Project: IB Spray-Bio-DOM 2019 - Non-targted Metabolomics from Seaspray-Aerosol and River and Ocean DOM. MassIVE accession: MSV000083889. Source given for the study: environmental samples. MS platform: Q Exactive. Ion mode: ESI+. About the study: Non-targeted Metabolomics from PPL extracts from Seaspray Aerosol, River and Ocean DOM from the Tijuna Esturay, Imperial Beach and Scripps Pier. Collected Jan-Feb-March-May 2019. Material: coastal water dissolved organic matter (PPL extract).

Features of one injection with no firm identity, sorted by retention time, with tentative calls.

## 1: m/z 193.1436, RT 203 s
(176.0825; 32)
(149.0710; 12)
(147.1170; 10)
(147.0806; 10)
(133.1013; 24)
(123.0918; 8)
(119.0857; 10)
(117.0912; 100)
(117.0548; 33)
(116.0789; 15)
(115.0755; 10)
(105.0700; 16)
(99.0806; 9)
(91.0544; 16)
Likely formula C9H20O4 ([M+H]+, ion C9H21O4+).

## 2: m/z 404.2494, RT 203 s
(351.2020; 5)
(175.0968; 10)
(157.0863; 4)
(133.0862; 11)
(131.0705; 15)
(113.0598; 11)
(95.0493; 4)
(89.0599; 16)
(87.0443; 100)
Tentative composition C16H38NO10+. Another ion of the same compound would help confirm this.
Fragment ions: 87.0443 C4H7O2+ | 89.0599 C4H9O2+ | 113.0598 C6H9O2+ | 131.0705 C6H11O3+ | 133.0862 C6H13O3+ | 175.0968 C8H15O4+ | 351.2020 C16H31O8+ (2 H2O + NH3 lost)

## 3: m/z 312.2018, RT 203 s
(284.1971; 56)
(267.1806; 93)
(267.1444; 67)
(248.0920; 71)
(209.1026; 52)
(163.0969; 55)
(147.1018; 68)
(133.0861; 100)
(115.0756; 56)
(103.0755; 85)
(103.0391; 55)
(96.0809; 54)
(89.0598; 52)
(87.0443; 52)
Tentative composition C13H30NO7+. This scan alone may not settle the call.
Fragment ions: 87.0443 C4H7O2+ | 89.0598 C4H9O2+ | 103.0391 C4H7O3+ | 103.0755 C5H11O2+ | 115.0756 C6H11O2+ | 133.0861 C6H13O3+ | 147.1018 C7H15O3+ | 163.0969 C7H15O4+ | 209.1026 C8H17O6+ | 267.1444 C11H23O7+ (C2H7N lost) | 267.1806 C12H27O6+ (CH3NO lost)

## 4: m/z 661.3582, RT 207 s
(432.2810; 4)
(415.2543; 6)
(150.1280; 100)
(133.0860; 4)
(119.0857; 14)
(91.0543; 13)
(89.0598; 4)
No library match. No formula scored well. Low-mass fragments fit 150.1280 C10H16N+, 119.0857 C9H11+, 91.0543 C7H7+.

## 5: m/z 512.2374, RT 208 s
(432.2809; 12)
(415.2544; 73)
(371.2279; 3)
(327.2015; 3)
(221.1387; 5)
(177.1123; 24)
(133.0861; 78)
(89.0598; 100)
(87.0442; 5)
[M+NH4]+ of C18H38O13S, probably O=S(=O)(O)OCCOCCOCCOCCOCCOCCOCCOCCOCCO.
Chance of each structure for C18H38O13S [M+NH4]+: O=S(=O)(O)OCCOCCOCCOCCOCCOCCOCCOCCOCCO (72%) | not listed (28%)
Fragment ions: 87.0442 C4H7O2+ | 89.0598 C4H9O2+ from *CCOCCO | 133.0861 C6H13O3+ from *CCOCCOCCO | 177.1123 C8H17O4+ from *CCOCCOCCOCCO | 221.1387 C10H21O5+ from *CCOCCOCCOCCOCCO | 415.2544 C18H39O10+ from *OCCOCCOCCOCCOCCOCCOCCOCCOCCO

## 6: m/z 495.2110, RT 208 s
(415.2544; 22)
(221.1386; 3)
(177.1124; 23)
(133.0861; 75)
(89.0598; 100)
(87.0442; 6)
[M+H]+ of C18H38O13S; best candidate, uncertain: O=S(=O)(O)OCCOCCOCCOCCOCCOCCOCCOCCOCCO. Class: Organic sulfuric acids and derivatives.
Chance of each structure for C18H38O13S [M+H]+: O=S(=O)(O)OCCOCCOCCOCCOCCOCCOCCOCCOCCO (52%) | not listed (48%)
Fragment ions: 87.0442 C4H7O2+ | 89.0598 C4H9O2+ | 133.0861 C6H13O3+ | 177.1124 C8H17O4+ | 415.2544 C18H39O10+ (SO3 lost)

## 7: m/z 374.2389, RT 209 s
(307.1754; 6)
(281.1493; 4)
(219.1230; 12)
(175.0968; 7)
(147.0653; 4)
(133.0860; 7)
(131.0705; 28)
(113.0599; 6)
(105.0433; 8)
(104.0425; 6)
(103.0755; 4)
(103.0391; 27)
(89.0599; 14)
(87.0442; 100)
Tentative composition C15H36NO9+.
Chance of each structure for C15H32O9 [M+NH4]+: COC(O)COCCOCCOCCOCCOCCOCCO (41%) | not listed (59%)
Fragment ions: 87.0442 C4H7O2+ | 89.0599 C4H9O2+ | 103.0391 C4H7O3+ | 113.0599 C6H9O2+ | 131.0705 C6H11O3+ | 133.0860 C6H13O3+ | 175.0968 C8H15O4+ | 307.1754 C14H27O7+ (CH9NO2 lost)

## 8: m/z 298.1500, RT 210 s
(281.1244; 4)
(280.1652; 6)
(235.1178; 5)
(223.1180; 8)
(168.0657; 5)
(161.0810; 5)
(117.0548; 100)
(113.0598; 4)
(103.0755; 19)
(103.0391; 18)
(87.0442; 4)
[M+NH4]+ of C11H20O8; best candidate, uncertain: COC(=O)COCCOCCOCCOCC(=O)O. Class: Carboxylic acids and derivatives.
Chance of each structure for C11H20O8 [M+NH4]+: COC(=O)COCCOCCOCCOCC(=O)O (57%) | not listed (43%)
Fragment ions: 103.0391 C4H7O3+ | 103.0755 C5H11O2+ | 113.0598 C6H9O2+ | 117.0548 C5H9O3+ | 161.0810 C7H13O4+ | 168.0657 C8H10NO3+ | 223.1180 C9H19O6+ (C2H5NO2 lost) | 235.1178 C10H19O6+ (CH5NO2 lost) | 281.1244 C11H21O8+ (NH3 lost)

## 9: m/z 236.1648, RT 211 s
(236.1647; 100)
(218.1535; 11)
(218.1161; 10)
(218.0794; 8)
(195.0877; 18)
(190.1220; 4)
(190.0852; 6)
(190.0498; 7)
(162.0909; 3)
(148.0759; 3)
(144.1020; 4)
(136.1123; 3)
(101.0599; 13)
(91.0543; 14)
Likely formula C14H21NO2 ([M+H]+, ion C14H22NO2+).

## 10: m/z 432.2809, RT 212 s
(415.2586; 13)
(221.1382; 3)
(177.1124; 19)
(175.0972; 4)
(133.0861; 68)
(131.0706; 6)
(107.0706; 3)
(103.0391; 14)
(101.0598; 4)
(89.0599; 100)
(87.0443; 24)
[M+NH4]+ of C18H38O10, probably Nonaethylene glycol, OCCOCCOCCOCCOCCOCCOCCOCCOCCO. Class: Organooxygen compounds.
Chance of each structure for C18H38O10 [M+NH4]+: Nonaethylene glycol, OCCOCCOCCOCCOCCOCCOCCOCCOCCO (71%) | not listed (29%)
Fragment ions: 87.0443 C4H7O2+ | 89.0599 C4H9O2+ from *CCOCCO | 101.0598 C5H9O2+ | 103.0391 C4H7O3+ | 131.0706 C6H11O3+ | 133.0861 C6H13O3+ from *CCOCCOCCO | 175.0972 C8H15O4+ | 177.1124 C8H17O4+ from *CCOCCOCCOCCO

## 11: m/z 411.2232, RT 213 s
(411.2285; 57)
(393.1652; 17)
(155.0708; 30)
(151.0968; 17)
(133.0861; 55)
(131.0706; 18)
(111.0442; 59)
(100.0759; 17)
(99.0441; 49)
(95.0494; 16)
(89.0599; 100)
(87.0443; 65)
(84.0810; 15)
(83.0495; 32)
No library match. Formula candidates: C19H31N4O6+ (score 0.39, explains 89%). Low-mass fragments fit 155.0708 C8H11O3+, 151.0968 C6H15O4+, 133.0861 C6H13O3+, 131.0706 C6H11O3+, 111.0442 C6H7O2+, 100.0759 C5H10NO+, 99.0441 C5H7O2+, 95.0494 C6H7O+, 89.0599 C4H9O2+, 87.0443 C4H7O2+, 84.0810 C5H10N+, 83.0495 C5H7O+. Often a marker: 133.0861 (polyethylene glycol unit), 89.0599 (polyethylene glycol unit), 84.0810 (lysine or pipecolate immonium); isomers are possible.

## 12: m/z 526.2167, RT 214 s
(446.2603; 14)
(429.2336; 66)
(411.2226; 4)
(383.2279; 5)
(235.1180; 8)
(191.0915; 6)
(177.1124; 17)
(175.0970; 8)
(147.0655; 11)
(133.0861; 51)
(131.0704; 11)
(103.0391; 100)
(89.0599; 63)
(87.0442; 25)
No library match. No formula scored well. Mass differences fit SO3 to 446.2603. Low-mass fragments fit 147.0655 C6H11O4+, 133.0861 C6H13O3+, 131.0704 C6H11O3+, 103.0391 C4H7O3+, 89.0599 C4H9O2+, 87.0442 C4H7O2+. Often a marker: 133.0861 (polyethylene glycol unit), 89.0599 (polyethylene glycol unit); isomers are possible.

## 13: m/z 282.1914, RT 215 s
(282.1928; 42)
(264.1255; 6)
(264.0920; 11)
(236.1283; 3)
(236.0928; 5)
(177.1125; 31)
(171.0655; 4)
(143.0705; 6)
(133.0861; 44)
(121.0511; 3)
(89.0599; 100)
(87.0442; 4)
[M+NH4]+ of C12H24O6, probably 18-Crown-6, C1COCCOCCOCCOCCOCCO1. Class: Organooxygen compounds.
Chance of each structure for C12H24O6 [M+NH4]+: 18-Crown-6, C1COCCOCCOCCOCCOCCO1 (77%) | not listed (23%)
Fragment ions: 89.0599 C4H9O2+ | 133.0861 C6H13O3+ | 143.0705 C7H11O3+ | 177.1125 C8H17O4+ | 282.1928 C12H28NO6+ precursor

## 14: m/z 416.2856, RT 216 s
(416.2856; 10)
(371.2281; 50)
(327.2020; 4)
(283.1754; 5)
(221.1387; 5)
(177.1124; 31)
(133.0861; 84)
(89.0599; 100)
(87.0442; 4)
Likely formula C18H38O9 ([M+NH4]+, ion C18H42NO9+).
Chance of each structure for C18H38O9 [M+NH4]+: 3,6,9,12,15,18,21,24-octaoxahexacosan-1-ol, CCOCCOCCOCCOCCOCCOCCOCCOCCO (41%) | not listed (59%)
Fragment ions: 89.0599 C4H9O2+ | 133.0861 C6H13O3+ | 177.1124 C8H17O4+ | 221.1387 C10H21O5+ | 283.1754 C12H27O7+ | 327.2020 C14H31O8+ (C4H11NO lost) | 371.2281 C16H35O9+ (C2H7N lost) | 416.2856 C18H42NO9+ precursor

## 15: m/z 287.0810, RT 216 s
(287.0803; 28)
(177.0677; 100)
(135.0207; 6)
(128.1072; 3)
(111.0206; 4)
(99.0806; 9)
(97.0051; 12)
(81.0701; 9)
[M+H]+ of C9H20O6P2, probably CCC1(COP(C)(=O)OC)COP(C)(=O)OC1. Class: Organooxygen compounds.
Chance of each structure for C9H20O6P2 [M+H]+: CCC1(COP(C)(=O)OC)COP(C)(=O)OC1 (77%) | not listed (23%)
Fragment ions: 81.0701 C6H9+ | 97.0051 CH6O3P+ | 99.0806 C6H11O+ | 111.0206 C2H8O3P+ | 135.0207 C4H8O3P+ | 177.0677 C7H14O3P+ from *CC1(CC)COP(C)(=O)OC1 | 287.0803 C9H21O6P2+ precursor

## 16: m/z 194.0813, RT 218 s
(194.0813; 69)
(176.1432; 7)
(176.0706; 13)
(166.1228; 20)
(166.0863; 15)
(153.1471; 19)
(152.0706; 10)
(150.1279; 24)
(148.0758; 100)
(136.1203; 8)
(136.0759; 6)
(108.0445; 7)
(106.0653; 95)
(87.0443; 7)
[M+H]+ of C10H11NO3, probably actarit, CC(=O)Nc1ccc(CC(=O)O)cc1. Class: Benzene and substituted derivatives.
Chance of each structure for C10H11NO3 [M+H]+: actarit, CC(=O)Nc1ccc(CC(=O)O)cc1 (80%) | not listed (20%)
Fragment ions: 87.0443 C4H7O2+ | 106.0653 C7H8N+ (C3H4O3 lost) | 108.0445 C6H6NO+ (C4H6O2 lost) | 136.0759 C8H10NO+ from *c1ccc(NC(C)=O)cc1 | 148.0758 C9H10NO+ (CH2O2 lost) | 152.0706 C8H10NO2+ (C2H2O lost) | 166.0863 C9H12NO2+ (CO lost) | 176.0706 C10H10NO2+ (H2O lost) | 194.0813 C10H12NO3+ precursor

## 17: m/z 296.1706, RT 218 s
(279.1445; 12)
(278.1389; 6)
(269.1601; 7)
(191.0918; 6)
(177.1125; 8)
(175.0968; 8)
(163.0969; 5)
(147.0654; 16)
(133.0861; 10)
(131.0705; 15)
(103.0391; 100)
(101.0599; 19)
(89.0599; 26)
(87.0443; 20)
[M+NH4]+ of C12H22O7; best candidate, uncertain: 1,4,7,10,13,16-hexaoxacyclooctadecan-2-one, O=C1COCCOCCOCCOCCOCCO1.
Chance of each structure for C12H22O7 [M+NH4]+: 1,4,7,10,13,16-hexaoxacyclooctadecan-2-one, O=C1COCCOCCOCCOCCOCCO1 (65%) | not listed (35%)
Fragment ions: 87.0443 C4H7O2+ | 89.0599 C4H9O2+ | 101.0599 C5H9O2+ | 103.0391 C4H7O3+ | 131.0705 C6H11O3+ | 133.0861 C6H13O3+ | 147.0654 C6H11O4+ | 163.0969 C7H15O4+ | 175.0968 C8H15O4+ | 177.1125 C8H17O4+ | 191.0918 C8H15O5+ | 269.1601 C11H25O7+ (HCN lost) | 279.1445 C12H23O7+ (NH3 lost)

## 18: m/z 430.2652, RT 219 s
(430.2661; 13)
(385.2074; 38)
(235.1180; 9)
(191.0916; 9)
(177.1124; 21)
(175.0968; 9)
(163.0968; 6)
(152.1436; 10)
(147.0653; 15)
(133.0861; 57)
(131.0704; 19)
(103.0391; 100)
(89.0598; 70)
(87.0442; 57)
[M+NH4]+ of C18H36O10; best candidate, uncertain: CCOC(=O)COCCOCCOCCOCCOCCOCCOCCO.
Chance of each structure for C18H36O10 [M+NH4]+: CCOC(=O)COCCOCCOCCOCCOCCOCCOCCO (59%) | COC(=O)CCOCCOCCOCCOCCOCCOCCOCCO (5%) | not listed (36%)
Fragment ions: 87.0442 C4H7O2+ | 89.0598 C4H9O2+ | 103.0391 C4H7O3+ | 131.0704 C6H11O3+ | 133.0861 C6H13O3+ | 147.0653 C6H11O4+ | 152.1436 C10H18N+ | 163.0968 C7H15O4+ | 175.0968 C8H15O4+ | 177.1124 C8H17O4+ | 191.0916 C8H15O5+ | 235.1180 C10H19O6+ | 385.2074 C16H33O10+ (C2H7N lost) | 430.2661 C18H40NO10+ precursor

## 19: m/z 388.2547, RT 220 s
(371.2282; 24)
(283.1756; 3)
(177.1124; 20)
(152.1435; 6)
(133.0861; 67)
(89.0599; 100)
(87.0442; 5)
[M+NH4]+ of C16H34O9; best candidate, uncertain: Octaethylene glycol, OCCOCCOCCOCCOCCOCCOCCOCCO.
Chance of each structure for C16H34O9 [M+NH4]+: Octaethylene glycol, OCCOCCOCCOCCOCCOCCOCCOCCO (59%) | not listed (41%)
Fragment ions: 87.0442 C4H7O2+ | 89.0599 C4H9O2+ | 133.0861 C6H13O3+ | 152.1435 C10H18N+ | 177.1124 C8H17O4+ | 371.2282 C16H35O9+ (NH3 lost)

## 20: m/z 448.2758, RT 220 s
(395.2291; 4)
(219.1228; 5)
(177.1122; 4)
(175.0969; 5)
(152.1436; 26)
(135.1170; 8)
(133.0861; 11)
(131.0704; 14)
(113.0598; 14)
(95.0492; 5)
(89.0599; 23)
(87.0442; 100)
Tentative composition C18H42NO11+.
Fragment ions: 87.0442 C4H7O2+ | 89.0599 C4H9O2+ | 95.0492 C6H7O+ | 113.0598 C6H9O2+ | 131.0704 C6H11O3+ | 133.0861 C6H13O3+ | 135.1170 C10H15+ | 152.1436 C10H18N+ | 175.0969 C8H15O4+ | 219.1228 C10H19O5+

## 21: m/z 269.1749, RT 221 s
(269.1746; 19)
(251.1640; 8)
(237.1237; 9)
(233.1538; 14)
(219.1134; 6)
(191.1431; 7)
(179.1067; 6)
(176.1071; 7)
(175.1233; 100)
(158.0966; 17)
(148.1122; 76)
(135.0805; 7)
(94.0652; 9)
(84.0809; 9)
Tentative composition C15H25O4+. This spectrum alone may not be enough to confirm it. Some main peaks are unassigned, so the spectrum may be mixed.

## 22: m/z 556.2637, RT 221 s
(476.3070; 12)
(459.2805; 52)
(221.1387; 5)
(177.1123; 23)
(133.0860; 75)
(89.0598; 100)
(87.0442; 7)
[M+NH4]+ of C20H42O14S; best candidate, uncertain: O=S(=O)(O)OCCOCCOCCOCCOCCOCCOCCOCCOCCOCCO. Class: Organic sulfuric acids and derivatives.
Chance of each structure for C20H42O14S [M+NH4]+: O=S(=O)(O)OCCOCCOCCOCCOCCOCCOCCOCCOCCOCCO (65%) | not listed (35%)
Fragment ions: 87.0442 C4H7O2+ | 89.0598 C4H9O2+ | 133.0860 C6H13O3+ | 177.1123 C8H17O4+ | 221.1387 C10H21O5+ | 459.2805 C20H43O11+ (H3NO3S lost)

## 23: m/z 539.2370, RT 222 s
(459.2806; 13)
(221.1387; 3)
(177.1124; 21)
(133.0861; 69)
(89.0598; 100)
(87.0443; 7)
[M+H]+ of C20H42O14S; best candidate, uncertain: O=S(=O)(O)OCCOCCOCCOCCOCCOCCOCCOCCOCCOCCO. Class: Organic sulfuric acids and derivatives.
Chance of each structure for C20H42O14S [M+H]+: O=S(=O)(O)OCCOCCOCCOCCOCCOCCOCCOCCOCCOCCO (63%) | not listed (37%)
Fragment ions: 87.0443 C4H7O2+ | 89.0598 C4H9O2+ | 133.0861 C6H13O3+ | 177.1124 C8H17O4+ | 459.2806 C20H43O11+ (SO3 lost)

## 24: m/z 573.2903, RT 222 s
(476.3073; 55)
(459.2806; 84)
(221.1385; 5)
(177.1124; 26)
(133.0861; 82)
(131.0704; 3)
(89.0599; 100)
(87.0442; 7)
Tentative composition C20H49N2O14S+. Another ion of the same compound would help confirm this.
Fragment ions: 87.0442 C4H7O2+ | 89.0599 C4H9O2+ | 133.0861 C6H13O3+ | 177.1124 C8H17O4+ | 221.1385 C10H21O5+

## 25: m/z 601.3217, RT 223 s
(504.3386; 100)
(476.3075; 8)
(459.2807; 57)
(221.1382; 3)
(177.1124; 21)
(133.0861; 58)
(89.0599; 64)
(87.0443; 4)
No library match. No formula scored well. Low-mass fragments fit 133.0861 C6H13O3+, 89.0599 C4H9O2+. Often a marker: 133.0861 (polyethylene glycol unit), 89.0599 (polyethylene glycol unit); isomers are possible.

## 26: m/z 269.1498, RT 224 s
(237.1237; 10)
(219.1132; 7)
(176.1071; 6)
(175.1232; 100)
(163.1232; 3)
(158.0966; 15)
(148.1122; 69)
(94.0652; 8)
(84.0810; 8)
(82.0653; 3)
Likely formula C13H20N2O4 ([M+H]+, ion C13H21N2O4+). Class: Carboxylic acids and derivatives.
Chance of each structure for C13H20N2O4 [M+H]+: COCc1ccc(C=O)n1CCCCC(N)C(=O)O (in silico) (15%) | COC(=O)C(N)CCCCn1c(C=O)ccc1CO (in silico) (5%) | not listed (80%)
Fragment ions: 84.0810 C5H10N+ | 94.0652 C6H8N+ | 148.1122 C10H14N+ | 158.0966 C11H12N+ | 175.1232 C11H15N2+ (C2H6O4 lost) | 176.1071 C11H14NO+ (C2H7NO3 lost) | 219.1132 C12H15N2O2+ (CH6O2 lost) | 237.1237 C12H17N2O3+ (CH4O lost)

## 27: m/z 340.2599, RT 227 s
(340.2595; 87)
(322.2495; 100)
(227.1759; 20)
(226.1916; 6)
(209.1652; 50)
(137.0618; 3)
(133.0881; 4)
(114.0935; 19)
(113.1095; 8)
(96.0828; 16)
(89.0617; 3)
[M+H]+ of C18H33N3O3; best candidate, uncertain: O=C1CCCCCNC(=O)CCCCCNC(=O)CCCCCN1. Class: Lactams. This scan alone may not settle the call.
Chance of each structure: O=C1CCCCCNC(=O)CCCCCNC(=O)CCCCCN1 as [M+H]+ (63%) | 6-[6-(6-aminohexanoylamino)hexanoylamino]hexanoic acid, NCCCCCC(=O)NCCCCCC(=O)NCCCCCC(=O)O as [M+H-H2O]+ (3%) | not listed (34%)
Fragment ions: 209.1652 C12H21N2O+ | 226.1916 C12H24N3O+ | 227.1759 C12H23N2O2+ | 322.2495 C18H32N3O2+ (H2O lost) | 340.2595 C18H34N3O3+ precursor

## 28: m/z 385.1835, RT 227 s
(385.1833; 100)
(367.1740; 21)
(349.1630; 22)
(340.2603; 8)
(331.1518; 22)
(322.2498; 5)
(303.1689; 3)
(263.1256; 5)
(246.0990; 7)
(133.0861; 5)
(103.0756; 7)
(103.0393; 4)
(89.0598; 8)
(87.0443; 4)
[M+H]+ of C15H24N6O6; best candidate, uncertain: O=C(O)CCCNc1nc(NCCCC(=O)O)nc(NCCCC(=O)O)n1.
Chance of each structure for C15H24N6O6 [M+H]+: O=C(O)CCCNc1nc(NCCCC(=O)O)nc(NCCCC(=O)O)n1 (50%) | not listed (50%)
Fragment ions: 87.0443 C4H7O2+ | 89.0598 C4H9O2+ | 103.0393 C4H7O3+ | 103.0756 C5H11O2+ | 133.0861 C6H13O3+ | 263.1256 C11H15N6O2+ | 331.1518 C15H19N6O3+ (3 H2O lost) | 349.1630 C15H21N6O4+ (2 H2O lost) | 367.1740 C15H23N6O5+ (H2O lost) | 385.1833 C15H25N6O6+ precursor

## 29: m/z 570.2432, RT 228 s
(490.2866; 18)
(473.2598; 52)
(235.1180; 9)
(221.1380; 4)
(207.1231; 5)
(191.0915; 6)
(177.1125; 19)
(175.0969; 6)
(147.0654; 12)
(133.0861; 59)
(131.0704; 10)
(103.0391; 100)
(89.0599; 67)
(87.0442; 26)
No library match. Formula candidates: C20H44NO15S+ (score 0.10, explains 98%). Mass differences fit SO3 to 490.2866. Low-mass fragments fit 147.0654 C6H11O4+, 133.0861 C6H13O3+, 131.0704 C6H11O3+, 103.0391 C4H7O3+, 89.0599 C4H9O2+, 87.0442 C4H7O2+. Often a marker: 133.0861 (polyethylene glycol unit), 89.0599 (polyethylene glycol unit); isomers are possible.
